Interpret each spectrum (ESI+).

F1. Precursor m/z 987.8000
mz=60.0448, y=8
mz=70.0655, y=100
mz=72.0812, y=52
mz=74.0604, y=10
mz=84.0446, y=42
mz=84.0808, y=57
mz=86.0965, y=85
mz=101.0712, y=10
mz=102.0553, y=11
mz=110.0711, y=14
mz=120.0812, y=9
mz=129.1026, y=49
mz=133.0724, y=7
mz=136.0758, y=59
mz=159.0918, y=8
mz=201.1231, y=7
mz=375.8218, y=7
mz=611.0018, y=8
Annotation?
Small ions: 159.0918 C10H11N2+, 136.0758 C8H10NO+, 129.1026 C6H13N2O+, 120.0812 C8H10N+, 110.0711 C5H8N3+, 102.0553 C4H8NO2+, 101.0712 C4H9N2O+, 86.0965 C5H12N+, 84.0808 C5H10N+, 84.0446 C4H6NO+, 74.0604 C3H8NO+, 72.0812 C4H10N+, 70.0655 C4H8N+, 60.0448 C2H6NO+. Possible markers: 136.0758 (tyrosine immonium), 86.0965 (leucine or isoleucine immonium), 84.0808 (lysine or pipecolate immonium). Retention time: 4.3 min.

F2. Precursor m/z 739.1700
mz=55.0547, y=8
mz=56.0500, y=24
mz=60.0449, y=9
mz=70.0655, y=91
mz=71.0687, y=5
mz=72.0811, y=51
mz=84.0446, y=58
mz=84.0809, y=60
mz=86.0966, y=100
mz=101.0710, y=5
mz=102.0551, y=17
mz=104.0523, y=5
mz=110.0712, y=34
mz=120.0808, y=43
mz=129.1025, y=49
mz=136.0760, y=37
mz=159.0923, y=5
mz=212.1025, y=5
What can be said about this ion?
Small ions: 159.0923 C10H11N2+, 136.0760 C8H10NO+, 129.1025 C6H13N2O+, 120.0808 C8H10N+, 110.0712 C5H8N3+, 102.0551 C4H8NO2+, 86.0966 C5H12N+, 84.0809 C5H10N+, 84.0446 C4H6NO+, 72.0811 C4H10N+, 70.0655 C4H8N+, 60.0449 C2H6NO+, 56.0500 C3H6N+, 55.0547 C4H7+. Possible markers: 136.0760 (tyrosine immonium), 120.0808 (phenylalanine immonium), 110.0712 (histidine immonium). Retention time: 4.8 min.

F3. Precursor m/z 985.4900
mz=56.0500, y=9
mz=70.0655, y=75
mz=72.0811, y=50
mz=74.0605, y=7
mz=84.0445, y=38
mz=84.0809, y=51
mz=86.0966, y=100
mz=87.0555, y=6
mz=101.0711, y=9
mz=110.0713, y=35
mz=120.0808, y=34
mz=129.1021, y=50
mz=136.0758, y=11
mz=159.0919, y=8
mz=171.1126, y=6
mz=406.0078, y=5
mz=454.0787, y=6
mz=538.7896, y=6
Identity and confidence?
Small ions: 159.0919 C10H11N2+, 136.0758 C8H10NO+, 129.1021 C6H13N2O+, 120.0808 C8H10N+, 110.0713 C5H8N3+, 101.0711 C4H9N2O+, 87.0555 C3H7N2O+, 86.0966 C5H12N+, 84.0809 C5H10N+, 84.0445 C4H6NO+, 74.0605 C3H8NO+, 72.0811 C4H10N+, 70.0655 C4H8N+, 56.0500 C3H6N+. Possible markers: 120.0808 (phenylalanine immonium), 110.0713 (histidine immonium), 86.0966 (leucine or isoleucine immonium). Retention time: 4.9 min.

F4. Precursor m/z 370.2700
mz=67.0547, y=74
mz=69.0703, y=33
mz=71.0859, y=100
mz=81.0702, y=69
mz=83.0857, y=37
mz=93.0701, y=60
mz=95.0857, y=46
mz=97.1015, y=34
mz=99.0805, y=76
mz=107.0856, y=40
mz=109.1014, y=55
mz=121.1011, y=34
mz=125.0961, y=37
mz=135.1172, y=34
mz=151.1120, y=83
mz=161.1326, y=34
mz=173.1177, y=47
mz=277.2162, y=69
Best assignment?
Small ions: 173.1177 C9H17O3+, 161.1326 C12H17+, 151.1120 C10H15O+, 135.1172 C10H15+, 125.0961 C8H13O+, 121.1011 C9H13+, 109.1014 C8H13+, 107.0856 C8H11+, 99.0805 C6H11O+, 97.1015 C7H13+, 95.0857 C7H11+, 93.0701 C7H9+, 83.0857 C6H11+, 81.0702 C6H9+, 71.0859 C5H11+, 69.0703 C5H9+, 67.0547 C5H7+. Retention time: 5.1 min.

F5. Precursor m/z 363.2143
mz=77.0008, y=2, assignment=C3H2NaO+
mz=172.0025, y=2
mz=233.7579, y=2
mz=239.1258, y=15, assignment=C11H20NaO4+
mz=263.1096, y=2
mz=275.1620, y=10, assignment=C15H24NaO3+ (loss of C4H8O2)
mz=281.2083, y=2, assignment=C15H30NaO3+ (loss of C4H2O2)
mz=363.2148, y=100, assignment=C19H32NaO5+ precursor
Which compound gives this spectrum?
Ion formula probably C19H32NaO5+. Retention time: 5.2 min.

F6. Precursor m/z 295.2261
mz=67.0547, y=48, assignment=C5H7+
mz=69.0703, y=42, assignment=C5H9+
mz=71.0859, y=37, assignment=C5H11+
mz=79.0545, y=30, assignment=C6H7+
mz=81.0337, y=37, assignment=C5H5O+
mz=81.0700, y=63, assignment=C6H9+
mz=83.0492, y=28, assignment=C5H7O+
mz=93.0700, y=44, assignment=C7H9+
mz=95.0492, y=51, assignment=C6H7O+
mz=95.0857, y=46, assignment=C7H11+
mz=97.1014, y=26, assignment=C7H13+
mz=99.0806, y=29, assignment=C6H11O+
mz=107.0857, y=35, assignment=C8H11+
mz=109.1014, y=32, assignment=C8H13+
mz=121.0647, y=30, assignment=C8H9O+
mz=121.1013, y=29, assignment=C9H13+
mz=151.1119, y=100, assignment=C10H15O+
mz=277.2160, y=74, assignment=C18H29O2+ (loss of H2O)
Annotation?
C18H31O3+; most likely C18H30O3 as [M+H]+. No structure assigned. Retention time: 5.2 min.

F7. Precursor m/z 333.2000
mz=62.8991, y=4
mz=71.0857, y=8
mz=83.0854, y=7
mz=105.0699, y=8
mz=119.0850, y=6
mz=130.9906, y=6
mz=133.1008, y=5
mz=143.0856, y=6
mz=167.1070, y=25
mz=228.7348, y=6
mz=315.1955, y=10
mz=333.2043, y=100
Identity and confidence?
Small ions: 143.0856 C11H11+, 133.1008 C10H13+, 105.0699 C8H9+, 83.0854 C6H11+, 71.0857 C5H11+. Retention time: 5.3 min.

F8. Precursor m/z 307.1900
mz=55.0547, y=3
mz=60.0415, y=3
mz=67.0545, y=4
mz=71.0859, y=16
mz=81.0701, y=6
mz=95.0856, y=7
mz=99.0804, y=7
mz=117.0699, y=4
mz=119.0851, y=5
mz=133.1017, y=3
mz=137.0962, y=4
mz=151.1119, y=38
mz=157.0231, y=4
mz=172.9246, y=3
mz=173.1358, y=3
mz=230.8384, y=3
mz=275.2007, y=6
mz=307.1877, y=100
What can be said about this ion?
Ranked ion formulas (unconfirmed): C18H27O4+ 0.71. Assuming C18H27O4+: main product ions: 151.1119 C10H15O+, 137.0962 C9H13O+, 133.1017 C10H13+, 119.0851 C9H11+, 117.0699 C9H9+, 99.0804 C6H11O+, 95.0856 C7H11+, 81.0701 C6H9+, 71.0859 C5H11+, 67.0545 C5H7+, 55.0547 C4H7+. Retention time: 5.4 min.

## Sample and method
Sample origin: Mus musculus
Acquired on: Q Exactive
Extract: methanol-water (1:1)
Method: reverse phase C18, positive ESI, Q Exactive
Material: colon
Data set: ABX 3D Mouse Plates 1-16
MassIVE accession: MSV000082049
